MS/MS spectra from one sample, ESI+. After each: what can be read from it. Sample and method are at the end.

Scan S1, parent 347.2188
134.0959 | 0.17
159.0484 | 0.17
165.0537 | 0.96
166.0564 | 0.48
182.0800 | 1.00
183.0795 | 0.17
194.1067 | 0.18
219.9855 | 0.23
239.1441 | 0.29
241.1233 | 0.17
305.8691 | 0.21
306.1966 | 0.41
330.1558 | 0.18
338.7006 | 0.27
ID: [M+H]+ of C16H30N2O6; best candidate, uncertain: CCCCCCCC(=O)NCCN(CCOCC(=O)O)CC(=O)O. This scan alone may not settle the call. (p = 0.58). RT = 3.0 min.
Assigned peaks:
  183.0795 C13H11O+ (C3H20N2O5 lost)
  182.0800 C9H12NO3+ (C7H19NO3 lost)
  165.0537 C9H9O3+ (C7H22N2O3 lost)
  134.0959 C9H12N+
Candidates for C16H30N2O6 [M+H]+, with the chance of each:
  CCCCCCCC(=O)NCCN(CCOCC(=O)O)CC(=O)O, p=0.58
  none of these, p=0.42

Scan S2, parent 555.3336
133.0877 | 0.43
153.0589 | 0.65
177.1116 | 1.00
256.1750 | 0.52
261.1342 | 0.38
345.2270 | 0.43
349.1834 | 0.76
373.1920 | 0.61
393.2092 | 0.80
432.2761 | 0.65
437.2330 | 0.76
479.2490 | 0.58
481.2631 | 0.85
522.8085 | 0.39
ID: No formula scored well. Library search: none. RT = 3.3 min

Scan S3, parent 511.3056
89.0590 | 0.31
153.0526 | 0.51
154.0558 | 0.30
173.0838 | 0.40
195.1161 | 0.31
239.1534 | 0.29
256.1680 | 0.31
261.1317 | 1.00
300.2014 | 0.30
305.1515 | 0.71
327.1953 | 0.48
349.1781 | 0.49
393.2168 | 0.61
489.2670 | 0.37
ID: By mass alone: 89.0590 C4H9O2+. Commonly read as 89.0590 (polyethylene glycol unit), though other structures fit. No formula scored well. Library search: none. RT = 3.2 min

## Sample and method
Organism: Homo sapiens
Mass spectrometer: maXis
Preparation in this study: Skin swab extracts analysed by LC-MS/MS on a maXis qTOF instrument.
Material: skin swab extract
Dataset: skin swabs
